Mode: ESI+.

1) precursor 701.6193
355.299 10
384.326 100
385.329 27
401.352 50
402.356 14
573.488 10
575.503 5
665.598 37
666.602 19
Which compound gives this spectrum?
Tentative composition C44H81N2O4+. Class: Fatty Acyls. Eluted at 9.6 min.
Structure candidates for C44H80N2O4 [M+H]+, most likely first: CCCCCCC(O)CCCCCCCCCCC(=O)NCc1cccc(CNC(=O)CCCCCCCCCCC(O)CCCCCC)c1: 0.28; CCCCCCC(O)CCCCCCCCCCC(=O)NCc1ccc(CNC(=O)CCCCCCCCCCC(O)CCCCCC)cc1: 0.17; CCCCCCCC(O)CCCCCCCCCC(=O)NCc1cccc(CNC(=O)CCCCCCCCCC(O)CCCCCCC)c1: 0.03; not listed: 0.52
Peaks: 355.299 C25H39O+; 384.326 C26H42NO+; 401.352 C26H45N2O+; 573.488 C37H65O4+; 575.503 C37H67O4+; 665.598 C44H77N2O2+

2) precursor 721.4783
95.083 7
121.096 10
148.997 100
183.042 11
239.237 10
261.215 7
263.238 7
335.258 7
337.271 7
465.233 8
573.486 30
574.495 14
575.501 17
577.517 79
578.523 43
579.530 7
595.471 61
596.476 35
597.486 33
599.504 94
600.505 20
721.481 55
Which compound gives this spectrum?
Tentative composition C39H71NaO8P+. Eluted at 9.6 min.
Structure candidates for C39H71O8P [M+Na]+, most likely first: CCC=CCC=CCC=CCCCCCCCC(=O)OC(COC(=O)CCCCCCCCCCCCCCC)COP(=O)(O)OCC: 0.25; CCCC=CCC=CCCCCCCCC(=O)OC(COC(=O)CCCCCCCC=CCCCCCCCC)COP(=O)(O)OCC: 0.10; CCCCC=CCCCCCCCC(=O)OCC(COP(=O)(O)OCC)OC(=O)CCCCCCCCCC=CCC=CCCCCC: 0.08; CCCC=CCCCCCCCC(=O)OCC(COP(=O)(O)OCC)OC(=O)CCCCCCCCCC=CCC=CCCCCCC: 0.03; not listed: 0.54
Peaks: 148.997 C2H7NaO4P+; 239.237 C16H31O+; 263.238 C18H31O+; 335.258 C21H35O3+; 465.233 C23H39NaO6P+; 579.530 C37H71O4+; 597.486 C37H66NaO4+; 721.481 C39H71NaO8P+ precursor

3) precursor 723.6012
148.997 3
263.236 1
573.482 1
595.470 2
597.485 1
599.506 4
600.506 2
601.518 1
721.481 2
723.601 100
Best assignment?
Tentative composition C44H80N2NaO4+. Another ion of the same compound would help confirm this. Eluted at 9.6 min.
Peaks: 263.236 C18H31O+; 595.470 C37H64NaO4+; 723.601 C44H80N2NaO4+ precursor

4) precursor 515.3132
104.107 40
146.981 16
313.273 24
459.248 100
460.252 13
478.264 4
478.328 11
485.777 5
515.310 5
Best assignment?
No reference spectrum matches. No confident formula. Mass differences fit C4H8 to 459.248. Small ions: 104.107 C5H14NO+. Often a marker: 104.107 (choline); isomers are possible. Eluted at 7.0 min.

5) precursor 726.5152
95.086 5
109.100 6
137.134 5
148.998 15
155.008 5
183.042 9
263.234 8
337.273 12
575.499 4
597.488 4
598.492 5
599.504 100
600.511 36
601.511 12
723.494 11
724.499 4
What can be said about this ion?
[M+H]+ of C41H73O8P; a weak lead is CCC=CCC=CCC=CCCCCCC(=O)OC(COC(=O)CCCCCCCCCC=CCCCCCCCC)COP(=O)(O)OCC or something close to it. What was isolated is the M+1 isotope of that ion. Eluted at 9.4 min.

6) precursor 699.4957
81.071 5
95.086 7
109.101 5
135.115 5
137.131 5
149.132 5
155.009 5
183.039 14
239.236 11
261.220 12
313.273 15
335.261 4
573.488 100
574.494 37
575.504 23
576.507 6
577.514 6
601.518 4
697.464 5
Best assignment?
[M+H]+ of C39H71O8P; a weak lead is CCC=CCC=CCC=CCCCCCCCC(=O)OC(COC(=O)CCCCCCCCCCCCCCC)COP(=O)(O)OCC or something close to it. Class: Glycerophospholipids. Eluted at 9.2 min.
Structure candidates for C39H71O8P [M+H]+, most likely first: CCC=CCC=CCC=CCCCCCCCC(=O)OC(COC(=O)CCCCCCCCCCCCCCC)COP(=O)(O)OCC: 0.67; CCC=CCC=CCC=CCCCCCCCC(=O)OCC(COP(=O)(O)OCC)OC(=O)CCCCCCCCCCCCCCC (in silico): 0.04; not listed: 0.29
Peaks: 81.071 C6H9+; 95.086 C7H11+; 109.101 C8H13+; 137.131 C10H17+; 149.132 C11H17+; 155.009 C3H8O5P+; 183.039 C5H12O5P+; 239.236 C16H31O+; 261.220 C18H29O+; 313.273 C19H37O3+; 573.488 C37H65O4+; 575.504 C37H67O4+; 577.514 C37H69O4+; 601.518 C39H69O4+

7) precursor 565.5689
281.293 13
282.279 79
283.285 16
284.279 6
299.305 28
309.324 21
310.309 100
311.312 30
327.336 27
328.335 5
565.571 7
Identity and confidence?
[M+H]+ of C36H72N2O2; a weak lead is N-[2-(hexadecanoylamino)ethyl]octadecanamide, CCCCCCCCCCCCCCCCCC(=O)NCCNC(=O)CCCCCCCCCCCCCCC or something close to it. Class: Fatty Acyls. Eluted at 9.2 min.
Structure candidates for C36H72N2O2 [M+H]+, most likely first: N-[2-(hexadecanoylamino)ethyl]octadecanamide, CCCCCCCCCCCCCCCCCC(=O)NCCNC(=O)CCCCCCCCCCCCCCC: 0.43; not listed: 0.57
Peaks: 281.293 C18H37N2+; 282.279 C18H36NO+; 299.305 C18H39N2O+; 309.324 C20H41N2+; 310.309 C20H40NO+; 327.336 C20H43N2O+

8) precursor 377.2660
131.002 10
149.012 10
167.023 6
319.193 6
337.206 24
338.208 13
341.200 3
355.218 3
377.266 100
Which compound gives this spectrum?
Tentative composition C21H38NaO4+. A better scan would help confirm this. Eluted at 8.1 min.

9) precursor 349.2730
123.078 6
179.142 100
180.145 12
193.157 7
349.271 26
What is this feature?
[M+H]+ of C22H36O3; a weak lead is 12,15-Epoxy-13,14-dimethyleicosa-10,12,14-trienoic acid, CCCCCc1oc(C=CCCCCCCCCC(=O)O)c(C)c1C or something close to it. Eluted at 7.7 min.
Structure candidates for C22H36O3 [M+H]+, most likely first: 12,15-Epoxy-13,14-dimethyleicosa-10,12,14-trienoic acid, CCCCCc1oc(C=CCCCCCCCCC(=O)O)c(C)c1C: 0.32; 10-(4-octylfuran-3-yl)dec-8-enoic acid, CCCCCCCCc1cocc1CC=CCCCCCCC(=O)O: 0.04; not listed: 0.64
Peaks: 179.142 C12H19O+; 193.157 C13H21O+; 349.271 C22H37O3+ precursor

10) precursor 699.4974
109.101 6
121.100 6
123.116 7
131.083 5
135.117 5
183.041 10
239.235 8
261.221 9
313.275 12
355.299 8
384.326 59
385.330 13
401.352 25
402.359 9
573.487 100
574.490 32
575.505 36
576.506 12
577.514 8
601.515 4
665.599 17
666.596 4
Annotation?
[M+H]+ of C39H71O8P; a weak lead is CCC=CCC=CCC=CCCCCCCCC(=O)OC(COC(=O)CCCCCCCCCCCCCCC)COP(=O)(O)OCC or something close to it. Class: Glycerophospholipids. A better scan would help confirm this. Eluted at 9.6 min.
Structure candidates for C39H71O8P [M+H]+, most likely first: CCC=CCC=CCC=CCCCCCCCC(=O)OC(COC(=O)CCCCCCCCCCCCCCC)COP(=O)(O)OCC: 0.58; not listed: 0.42
Peaks: 109.101 C8H13+; 121.100 C9H13+; 123.116 C9H15+; 135.117 C10H15+; 183.041 C5H12O5P+; 239.235 C16H31O+; 261.221 C18H29O+; 313.275 C19H37O3+; 355.299 C25H39O+; 573.487 C37H65O4+; 575.505 C37H67O4+; 577.514 C37H69O4+; 601.515 C39H69O4+

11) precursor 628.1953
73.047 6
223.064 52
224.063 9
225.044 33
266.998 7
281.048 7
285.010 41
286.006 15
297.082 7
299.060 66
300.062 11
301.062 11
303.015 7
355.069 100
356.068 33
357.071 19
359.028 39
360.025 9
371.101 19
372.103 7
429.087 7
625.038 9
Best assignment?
Reads as siloxane background ion. Eluted at 9.5 min.

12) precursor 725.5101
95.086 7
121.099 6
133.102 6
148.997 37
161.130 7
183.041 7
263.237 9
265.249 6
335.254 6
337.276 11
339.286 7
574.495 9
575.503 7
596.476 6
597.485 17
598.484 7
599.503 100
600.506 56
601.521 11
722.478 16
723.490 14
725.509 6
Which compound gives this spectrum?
C41H74O8P+; most likely C41H73O8P as [M+H]+. No structure assigned. Eluted at 9.5 min.
Structure candidates for C41H73O8P [M+H]+, most likely first: CCCCCC=CCC=CCCCCCCCC(=O)OCC(COP(=O)(O)OCC)OC(=O)CCCCCCCC=CCC=CCCCCC: 0.30; CCC=CCC=CCC=CCCCCCCCCCC(=O)OC(COC(=O)CCCCCCCC=CCCCCCC)COP(=O)(O)OCC: 0.09; not listed: 0.61
Peaks: 95.086 C7H11+; 121.099 C9H13+; 133.102 C10H13+; 161.130 C12H17+; 263.237 C18H31O+; 335.254 C21H35O3+; 339.286 C21H39O3+; 575.503 C37H67O4+; 599.503 C39H67O4+; 601.521 C39H69O4+; 725.509 C41H74O8P+ precursor

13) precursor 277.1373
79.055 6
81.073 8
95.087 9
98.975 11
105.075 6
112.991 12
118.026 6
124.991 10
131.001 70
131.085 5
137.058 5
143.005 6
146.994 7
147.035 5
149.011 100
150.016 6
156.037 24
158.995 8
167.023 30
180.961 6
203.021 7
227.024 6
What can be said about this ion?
Probably not a sample metabolite as such: calcium adduct ion, CaC11H27NO2S+. Eluted at 6.9 min.

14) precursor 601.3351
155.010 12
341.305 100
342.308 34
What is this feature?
Likely the lipid LPI 18:0 (C27H53O12P, [M+H]+). Eluted at 7.3 min.
Peaks: 155.010 C3H8O5P+; 341.305 C21H41O3+

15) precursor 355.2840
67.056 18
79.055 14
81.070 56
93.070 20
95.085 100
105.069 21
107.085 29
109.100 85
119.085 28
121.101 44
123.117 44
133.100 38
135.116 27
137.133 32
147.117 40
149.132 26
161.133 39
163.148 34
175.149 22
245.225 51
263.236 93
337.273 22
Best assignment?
C21H39O4+; most likely C21H38O4 as [M+H]+. No structure assigned. Eluted at 7.2 min.
Peaks: 79.055 C6H7+; 81.070 C6H9+; 93.070 C7H9+; 95.085 C7H11+; 105.069 C8H9+; 107.085 C8H11+; 109.100 C8H13+; 119.085 C9H11+; 121.101 C9H13+; 123.117 C9H15+; 133.100 C10H13+; 135.116 C10H15+; 137.133 C10H17+; 147.117 C11H15+; 149.132 C11H17+; 161.133 C12H17+; 163.148 C12H19+; 175.149 C13H19+; 245.225 C18H29+; 263.236 C18H31O+; 337.273 C21H37O3+

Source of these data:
Source given for the study: food metagenome
Acquired on: maXis
Method: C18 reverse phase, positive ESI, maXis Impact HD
Material: food
Extract: ethanol-water
Project: GFOP - Food - Plate1-26;28
